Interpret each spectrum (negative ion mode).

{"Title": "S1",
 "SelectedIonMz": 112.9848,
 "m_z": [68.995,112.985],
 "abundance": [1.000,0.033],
 "ion": ["CF3- (loss of CO2)","C2F3O2- (precursor)"]}
Result: Likely Trifluoroacetic acid, O=C(O)C(F)(F)F (C2HF3O2, [M-H]-). Likely class: Carboxylic acids and derivatives. A better scan would help confirm this. (p = 0.78). It comes off at 0.3 min. Energy setting: 57.
Chance of each structure for C2HF3O2 [M-H]-: Trifluoroacetic acid, O=C(O)C(F)(F)F 0.78; other 0.22

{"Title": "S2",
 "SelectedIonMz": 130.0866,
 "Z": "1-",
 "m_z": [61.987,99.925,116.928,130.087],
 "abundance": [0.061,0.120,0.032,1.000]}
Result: Tentative composition C6H12NO2-. Possibly formed in the source. It comes off at 0.3 min. Energy setting: 57.

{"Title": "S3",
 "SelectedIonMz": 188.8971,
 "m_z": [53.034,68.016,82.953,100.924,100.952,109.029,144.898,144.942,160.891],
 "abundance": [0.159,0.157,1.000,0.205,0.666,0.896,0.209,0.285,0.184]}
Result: Likely inorganic or metal-containing ion. (p = 0.80) The spectrum may be mixed. It comes off at 0.3 min. Energy setting: 57.

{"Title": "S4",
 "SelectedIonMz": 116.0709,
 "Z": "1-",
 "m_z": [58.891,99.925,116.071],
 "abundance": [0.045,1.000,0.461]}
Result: Composition C5H10NO2-; not identified further. A better scan would help confirm this. The spectrum may be mixed. It comes off at 0.4 min. Energy setting: 57.

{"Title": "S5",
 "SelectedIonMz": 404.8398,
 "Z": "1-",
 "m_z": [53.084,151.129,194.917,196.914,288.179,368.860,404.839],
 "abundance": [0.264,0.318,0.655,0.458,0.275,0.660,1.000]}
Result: Likely inorganic or metal-containing ion. (p = 0.80). It comes off at 0.4 min. Energy setting: 57.

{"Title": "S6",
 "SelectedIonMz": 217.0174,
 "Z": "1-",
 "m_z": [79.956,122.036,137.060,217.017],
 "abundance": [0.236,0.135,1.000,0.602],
 "ion": ["","","C8H9O2- (loss of SO3)","C8H9O5S- (precursor)"]}
Result: C8H9O5S-; most likely C8H10O5S as [M-H]-. No structure assigned. Likely class: Organic sulfuric acids and derivatives. (p = 0.87). It comes off at 0.4 min. Energy setting: 57.
Chance of each structure for C8H10O5S [M-H]-: 2-methoxy-4-methylphenol sulfate, COc1cc(C)ccc1OS(=O)(=O)O 0.39; other 0.61

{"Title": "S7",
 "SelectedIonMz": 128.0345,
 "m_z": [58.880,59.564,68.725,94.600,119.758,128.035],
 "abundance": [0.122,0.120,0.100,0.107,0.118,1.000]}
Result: Composition C5H6NO3-; not identified further. A better scan would help confirm this. It comes off at 0.4 min. Energy setting: 57.

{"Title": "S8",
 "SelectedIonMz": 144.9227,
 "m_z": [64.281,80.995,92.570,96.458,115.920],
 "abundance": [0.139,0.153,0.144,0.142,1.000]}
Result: Likely inorganic or metal-containing ion. A better scan would help confirm this. (p = 0.78). It comes off at 0.4 min. Energy setting: 57.

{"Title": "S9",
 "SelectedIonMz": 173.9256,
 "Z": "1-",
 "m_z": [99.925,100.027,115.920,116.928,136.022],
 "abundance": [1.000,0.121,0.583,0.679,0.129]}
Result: Likely metal adduct ion. (p = 0.86). It comes off at 0.4 min. Energy setting: 57.

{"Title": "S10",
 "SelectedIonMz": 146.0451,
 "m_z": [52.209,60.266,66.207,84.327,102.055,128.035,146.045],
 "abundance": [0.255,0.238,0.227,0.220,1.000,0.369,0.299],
 "ion": ["","","","","C4H8NO2- (loss of CO2)","C5H6NO3- (loss of H2O)","C5H8NO4- (precursor)"]}
Result: [M-H]- of C5H9NO4; probably glutamic acid, NC(CCC(=O)O)C(=O)O or a near isomer. Likely class: Carboxylic acids and derivatives. (p = 0.85). It comes off at 0.4 min. Energy setting: 57.
Chance of each structure for C5H9NO4 [M-H]-: glutamic acid, NC(CCC(=O)O)C(=O)O 0.48; other 0.52

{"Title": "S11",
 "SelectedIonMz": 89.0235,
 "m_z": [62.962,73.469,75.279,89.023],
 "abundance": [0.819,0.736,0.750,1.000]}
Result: Composition C3H5O3-; not identified further. A better scan would help confirm this. Much of the strong signal is not assigned to this ion. It comes off at 0.4 min. Energy setting: 57.

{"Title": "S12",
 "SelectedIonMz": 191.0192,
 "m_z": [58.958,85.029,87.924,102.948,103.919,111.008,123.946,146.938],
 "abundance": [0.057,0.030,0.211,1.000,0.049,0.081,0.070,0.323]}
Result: Composition C6H7O7-; not identified further. Much of the strong signal is not assigned to this ion. The spectrum may be mixed. It comes off at 0.4 min. Energy setting: 57.

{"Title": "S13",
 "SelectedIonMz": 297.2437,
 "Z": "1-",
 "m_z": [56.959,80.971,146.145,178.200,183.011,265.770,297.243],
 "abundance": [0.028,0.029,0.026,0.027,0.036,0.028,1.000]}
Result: Tentative composition C18H33O3-. It comes off at 0.4 min. Energy setting: 57.

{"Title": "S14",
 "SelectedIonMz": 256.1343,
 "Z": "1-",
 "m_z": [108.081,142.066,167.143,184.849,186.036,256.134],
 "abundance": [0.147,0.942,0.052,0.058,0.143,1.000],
 "ion": ["C7H10N-","C10H8N-","","","","C16H18NO2- (precursor)"]}
Result: Tentative composition C16H18NO2-. (p = 0.73). It comes off at 0.4 min. Energy setting: 57.

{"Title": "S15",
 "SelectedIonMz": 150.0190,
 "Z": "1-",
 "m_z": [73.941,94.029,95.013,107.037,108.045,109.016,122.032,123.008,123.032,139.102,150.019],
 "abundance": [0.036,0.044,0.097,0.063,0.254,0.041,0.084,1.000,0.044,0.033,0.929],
 "ion": ["","C5H4NO- (loss of C2O2)","C5H3O2- (loss of C2HNO)","","","","","","","","C7H4NO3- (precursor)"]}
Result: Tentative composition C7H4NO3-. (p = 0.52). It comes off at 0.4 min. Energy setting: 57.
Chance of each structure for C7H5NO3 [M-H]-: N-(3,6-dioxocyclohexa-1,4-dien-1-yl)formamide, O=CNC1=CC(=O)C=CC1=O 0.07; 1,3-benzoxazole-4,7-diol, Oc1ccc(O)c2ocnc12 0.06; O=CNC1=CC(=O)C(=O)C=C1 (in silico) 0.05; 1,3-benzoxazole-6,7-diol, Oc1ccc2ncoc2c1O 0.03; other 0.79

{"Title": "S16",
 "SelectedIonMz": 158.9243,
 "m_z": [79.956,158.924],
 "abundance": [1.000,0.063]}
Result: Likely (sulfodisulfanyl)methane, CSSS(=O)(=O)O (CH4O3S3, [M-H]-). A better scan would help confirm this. (p = 0.74). It comes off at 0.4 min. Energy setting: 57.
Chance of each structure for CH4O3S3 [M-H]-: (sulfodisulfanyl)methane, CSSS(=O)(=O)O 0.74; other 0.26

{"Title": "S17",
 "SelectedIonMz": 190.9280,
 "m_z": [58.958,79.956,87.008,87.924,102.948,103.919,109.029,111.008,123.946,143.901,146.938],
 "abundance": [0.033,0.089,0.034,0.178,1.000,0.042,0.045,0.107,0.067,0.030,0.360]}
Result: Likely inorganic or metal-containing ion. (p = 0.80). It comes off at 0.4 min. Energy setting: 57.

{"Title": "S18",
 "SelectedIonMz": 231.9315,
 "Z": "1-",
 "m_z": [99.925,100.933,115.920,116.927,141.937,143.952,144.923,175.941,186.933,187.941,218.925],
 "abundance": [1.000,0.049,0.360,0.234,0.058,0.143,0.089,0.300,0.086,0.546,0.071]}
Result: Likely inorganic or metal-containing ion. (p = 0.80). It comes off at 0.4 min. Energy setting: 57.

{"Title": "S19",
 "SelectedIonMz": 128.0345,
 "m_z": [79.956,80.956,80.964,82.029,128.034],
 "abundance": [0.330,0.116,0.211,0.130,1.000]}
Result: Tentative composition C5H6NO3-. It comes off at 0.4 min. Energy setting: 57.

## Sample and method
Mass spectrometer: Thermo Q Exactive HF hybrid Orbitrap
Run type: pooled QC
Run details: chromatography: HILIC; ACQUITY UPLC BEH Amide (150 x 2.1mm,1.7um); material: Media; sample source: bacterial growth media; factor: Pool
Study: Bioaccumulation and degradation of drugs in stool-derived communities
